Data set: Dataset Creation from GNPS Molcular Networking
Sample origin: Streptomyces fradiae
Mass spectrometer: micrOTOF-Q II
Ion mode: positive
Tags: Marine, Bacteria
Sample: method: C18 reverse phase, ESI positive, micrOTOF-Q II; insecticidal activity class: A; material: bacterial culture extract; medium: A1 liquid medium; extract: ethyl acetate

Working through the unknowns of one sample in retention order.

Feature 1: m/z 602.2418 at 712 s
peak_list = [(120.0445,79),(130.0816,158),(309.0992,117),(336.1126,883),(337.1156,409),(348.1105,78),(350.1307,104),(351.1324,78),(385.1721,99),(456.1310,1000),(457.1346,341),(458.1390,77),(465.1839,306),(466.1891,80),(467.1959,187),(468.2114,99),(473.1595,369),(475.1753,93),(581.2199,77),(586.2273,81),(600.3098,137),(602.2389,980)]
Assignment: Ranked ion formulas (unconfirmed): C31H40NO9S+, score 0.14. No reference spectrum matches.

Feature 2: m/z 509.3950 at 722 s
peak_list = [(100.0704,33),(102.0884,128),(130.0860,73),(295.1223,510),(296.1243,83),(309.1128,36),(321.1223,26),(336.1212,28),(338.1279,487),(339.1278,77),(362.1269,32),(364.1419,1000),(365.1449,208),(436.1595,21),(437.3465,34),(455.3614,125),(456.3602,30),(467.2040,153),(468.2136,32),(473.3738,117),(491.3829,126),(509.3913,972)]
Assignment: Precursor loses H2O to 491.3829, 2 H2O to 473.3738, 3 H2O to 455.3614. No formula scored well. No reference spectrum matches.

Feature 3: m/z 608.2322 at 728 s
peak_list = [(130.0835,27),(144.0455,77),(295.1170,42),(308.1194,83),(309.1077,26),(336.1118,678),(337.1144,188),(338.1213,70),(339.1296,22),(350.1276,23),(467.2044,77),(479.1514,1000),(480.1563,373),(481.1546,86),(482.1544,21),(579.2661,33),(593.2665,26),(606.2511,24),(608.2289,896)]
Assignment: Ranked ion formulas (unconfirmed): C29H38NO13+, score 0.14. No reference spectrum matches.

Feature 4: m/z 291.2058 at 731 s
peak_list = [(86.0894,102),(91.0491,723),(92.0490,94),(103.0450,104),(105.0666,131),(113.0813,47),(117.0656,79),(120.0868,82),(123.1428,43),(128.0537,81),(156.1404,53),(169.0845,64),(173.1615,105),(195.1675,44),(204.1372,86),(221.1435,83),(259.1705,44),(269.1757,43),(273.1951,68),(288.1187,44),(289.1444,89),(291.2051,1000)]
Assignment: Ranked ion formulas (unconfirmed): C17H27N2O2+, score 0.68. Top candidate: [M+H]+ of C17H26N2O2. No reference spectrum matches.

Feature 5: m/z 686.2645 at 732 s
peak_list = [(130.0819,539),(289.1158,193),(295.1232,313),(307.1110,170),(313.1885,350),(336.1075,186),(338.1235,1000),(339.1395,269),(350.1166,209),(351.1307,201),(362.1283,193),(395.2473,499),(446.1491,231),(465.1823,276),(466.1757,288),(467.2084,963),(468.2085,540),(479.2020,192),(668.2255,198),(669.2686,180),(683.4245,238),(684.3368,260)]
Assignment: Ranked ion formulas (unconfirmed): C31H44NO16+, score 0.35. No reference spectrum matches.

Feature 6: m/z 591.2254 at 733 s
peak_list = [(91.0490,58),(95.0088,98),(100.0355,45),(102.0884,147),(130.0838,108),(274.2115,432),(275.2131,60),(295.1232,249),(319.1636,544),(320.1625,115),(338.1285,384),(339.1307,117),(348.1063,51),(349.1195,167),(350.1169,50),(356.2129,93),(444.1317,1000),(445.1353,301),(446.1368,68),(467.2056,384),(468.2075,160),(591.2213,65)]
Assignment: Ranked ion formulas (unconfirmed): C34H31N4O6+, score 0.14. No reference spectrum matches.

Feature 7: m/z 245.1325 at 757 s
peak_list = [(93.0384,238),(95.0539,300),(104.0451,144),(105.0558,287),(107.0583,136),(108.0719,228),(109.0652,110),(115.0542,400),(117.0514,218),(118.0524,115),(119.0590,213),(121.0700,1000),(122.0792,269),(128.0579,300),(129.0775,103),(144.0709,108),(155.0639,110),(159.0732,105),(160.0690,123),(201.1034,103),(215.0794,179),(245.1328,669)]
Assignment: Small ions: 122.0792 C4H12NO3+. No formula scored well. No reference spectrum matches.

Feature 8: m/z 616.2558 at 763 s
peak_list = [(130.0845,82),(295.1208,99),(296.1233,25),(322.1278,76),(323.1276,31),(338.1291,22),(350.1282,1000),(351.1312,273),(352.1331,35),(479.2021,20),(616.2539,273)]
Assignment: Ranked ion formulas (unconfirmed): C35H38NO9+, score 0.12. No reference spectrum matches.

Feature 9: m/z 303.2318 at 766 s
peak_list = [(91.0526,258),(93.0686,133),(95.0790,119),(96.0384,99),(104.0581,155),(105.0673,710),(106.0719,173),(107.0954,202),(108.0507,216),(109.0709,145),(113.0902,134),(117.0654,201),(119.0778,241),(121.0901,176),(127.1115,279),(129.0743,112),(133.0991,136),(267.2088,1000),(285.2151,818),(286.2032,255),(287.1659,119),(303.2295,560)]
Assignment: Precursor loses 2 H2O to 267.2088. Best ion formula, uncertain: C20H31O2+. Some main peaks are unassigned, so the spectrum may be mixed.

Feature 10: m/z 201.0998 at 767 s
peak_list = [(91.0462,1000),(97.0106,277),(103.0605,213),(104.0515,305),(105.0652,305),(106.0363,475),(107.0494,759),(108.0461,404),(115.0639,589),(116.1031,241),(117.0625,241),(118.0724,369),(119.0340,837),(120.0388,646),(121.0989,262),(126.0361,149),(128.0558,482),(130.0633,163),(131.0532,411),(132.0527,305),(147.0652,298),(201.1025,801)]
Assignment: Best ion formula, uncertain: C12H13N2O+. This scan alone may not settle the call. Some main peaks are unassigned, so the spectrum may be mixed.

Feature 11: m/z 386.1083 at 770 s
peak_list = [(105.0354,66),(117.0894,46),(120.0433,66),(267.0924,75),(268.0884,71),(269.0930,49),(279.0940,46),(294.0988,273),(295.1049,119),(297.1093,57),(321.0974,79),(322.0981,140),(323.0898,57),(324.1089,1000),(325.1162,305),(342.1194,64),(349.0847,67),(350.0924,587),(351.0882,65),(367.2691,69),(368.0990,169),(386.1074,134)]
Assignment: Ranked ion formulas (unconfirmed): C16H19F2N3O4P+, score 0.17. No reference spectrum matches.

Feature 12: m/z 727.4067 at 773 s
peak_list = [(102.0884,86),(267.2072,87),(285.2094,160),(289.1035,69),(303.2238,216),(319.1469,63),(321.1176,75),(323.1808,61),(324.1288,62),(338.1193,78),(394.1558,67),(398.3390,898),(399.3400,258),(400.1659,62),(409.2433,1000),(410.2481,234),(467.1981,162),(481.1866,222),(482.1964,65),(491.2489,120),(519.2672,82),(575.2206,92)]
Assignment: No formula scored well. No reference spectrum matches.

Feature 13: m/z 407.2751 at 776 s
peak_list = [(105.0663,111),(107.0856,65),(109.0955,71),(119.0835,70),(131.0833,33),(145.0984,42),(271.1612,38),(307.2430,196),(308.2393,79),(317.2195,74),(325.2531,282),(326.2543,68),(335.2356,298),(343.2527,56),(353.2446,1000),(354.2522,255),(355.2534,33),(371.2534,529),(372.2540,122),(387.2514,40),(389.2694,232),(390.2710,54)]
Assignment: Precursor loses 2 H2O to 371.2534, 3 H2O to 353.2446. C24H39O5+; most likely C24H38O5 as [M+H]+. No structure assigned. This scan alone may not settle the call. Estimated probability 0.79.
Chance of each structure for C24H38O5 [M+H]+: 3-alpha-7-beta-12-keto, CC(CCC(=O)O)C1CCC2C3C(O)CC4CC(O)CCC4(C)C3CC(=O)C12C: 6%; 7-Ketodeoxycholic acid, CC(CCC(=O)O)C1CCC2C3C(=O)CC4CC(O)CCC4(C)C3CC(O)C12C: 4%; 3alpha,9alpha-Dihydroxy-11-oxo-5beta-cholan-24-oic Acid, CC(CCC(=O)O)C1CCC2C3CCC4CC(O)CCC4(C)C3(O)C(=O)CC12C: 3%; something else: 87%

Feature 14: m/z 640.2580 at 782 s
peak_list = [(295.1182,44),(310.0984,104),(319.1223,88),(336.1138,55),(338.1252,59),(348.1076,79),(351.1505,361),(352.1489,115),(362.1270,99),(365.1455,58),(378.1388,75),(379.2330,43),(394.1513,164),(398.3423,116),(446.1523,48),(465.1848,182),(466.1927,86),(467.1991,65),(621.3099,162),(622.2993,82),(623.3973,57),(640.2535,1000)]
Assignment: Ranked ion formulas (unconfirmed): C30H42NO14+, score 0.09. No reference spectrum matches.

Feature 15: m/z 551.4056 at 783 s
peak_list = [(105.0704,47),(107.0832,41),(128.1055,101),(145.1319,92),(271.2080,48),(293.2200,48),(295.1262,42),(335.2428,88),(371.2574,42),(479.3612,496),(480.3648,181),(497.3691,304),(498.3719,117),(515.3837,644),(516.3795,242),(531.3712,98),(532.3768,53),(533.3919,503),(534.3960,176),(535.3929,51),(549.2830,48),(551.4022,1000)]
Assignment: Precursor loses H2O to 533.3919, 2 H2O to 515.3837, 3 H2O to 497.3691. C31H55N2O6+; most likely C31H54N2O6 as [M+H]+. No structure assigned. Estimated probability 0.82.

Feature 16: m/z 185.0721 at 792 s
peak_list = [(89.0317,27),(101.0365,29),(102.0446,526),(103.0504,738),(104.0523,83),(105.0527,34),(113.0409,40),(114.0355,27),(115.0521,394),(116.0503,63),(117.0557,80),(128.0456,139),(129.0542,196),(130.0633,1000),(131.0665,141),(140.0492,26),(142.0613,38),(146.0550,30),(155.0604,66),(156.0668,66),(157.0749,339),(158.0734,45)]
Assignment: Precursor loses CO to 157.0749. C11H9N2O+; most likely C11H8N2O as [M+H]+. No structure assigned. Estimated probability 0.89.

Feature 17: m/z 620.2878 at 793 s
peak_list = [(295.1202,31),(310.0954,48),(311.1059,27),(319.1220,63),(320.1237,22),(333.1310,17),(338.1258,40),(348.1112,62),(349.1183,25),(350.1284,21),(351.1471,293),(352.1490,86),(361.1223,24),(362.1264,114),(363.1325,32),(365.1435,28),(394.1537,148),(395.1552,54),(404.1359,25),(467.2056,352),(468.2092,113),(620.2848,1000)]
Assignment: Ranked ion formulas (unconfirmed): C28H46NO14+, score 0.10. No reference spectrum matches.

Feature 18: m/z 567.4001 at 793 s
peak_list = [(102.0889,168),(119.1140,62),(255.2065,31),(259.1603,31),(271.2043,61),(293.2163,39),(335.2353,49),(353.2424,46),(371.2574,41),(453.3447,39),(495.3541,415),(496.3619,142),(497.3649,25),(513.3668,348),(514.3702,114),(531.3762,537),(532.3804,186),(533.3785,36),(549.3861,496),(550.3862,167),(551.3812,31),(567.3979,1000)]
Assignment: Precursor loses H2O to 549.3861, 2 H2O to 531.3762, 3 H2O to 513.3668. Best ion formula, uncertain: C31H55N2O7+. Estimated probability 0.61.

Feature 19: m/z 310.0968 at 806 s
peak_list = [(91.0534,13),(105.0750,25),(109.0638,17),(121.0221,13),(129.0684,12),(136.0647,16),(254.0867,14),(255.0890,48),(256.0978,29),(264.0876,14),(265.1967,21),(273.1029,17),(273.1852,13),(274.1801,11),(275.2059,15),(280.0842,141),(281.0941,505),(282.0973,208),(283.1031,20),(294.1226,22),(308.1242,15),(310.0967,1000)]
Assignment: Precursor loses CH2O to 280.0842. Ranked ion formulas (unconfirmed): C14H17ClN3O3+, score 0.10. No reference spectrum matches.

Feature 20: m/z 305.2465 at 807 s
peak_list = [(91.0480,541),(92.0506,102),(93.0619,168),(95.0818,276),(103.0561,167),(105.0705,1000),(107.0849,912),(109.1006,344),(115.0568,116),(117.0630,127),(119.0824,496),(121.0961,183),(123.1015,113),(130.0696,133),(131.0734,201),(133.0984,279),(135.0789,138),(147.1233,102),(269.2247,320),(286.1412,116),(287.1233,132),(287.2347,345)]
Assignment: Precursor loses H2O to 287.2347, 2 H2O to 269.2247. Composition C20H33O2+; not identified further.

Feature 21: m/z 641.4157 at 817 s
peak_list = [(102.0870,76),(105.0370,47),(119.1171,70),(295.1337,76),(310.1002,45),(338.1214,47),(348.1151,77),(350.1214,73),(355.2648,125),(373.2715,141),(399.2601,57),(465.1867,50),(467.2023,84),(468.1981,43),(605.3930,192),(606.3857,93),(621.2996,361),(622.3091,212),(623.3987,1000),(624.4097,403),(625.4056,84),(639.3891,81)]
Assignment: Precursor loses H2O to 623.3987, 2 H2O to 605.3930. Small ions: 119.1171 C5H15N2O+. No formula scored well. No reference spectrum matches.

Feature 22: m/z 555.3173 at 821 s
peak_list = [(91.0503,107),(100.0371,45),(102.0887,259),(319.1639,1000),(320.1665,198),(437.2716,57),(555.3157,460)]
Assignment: Ranked ion formulas (unconfirmed): C30H43N4O6+, score 0.15. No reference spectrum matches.
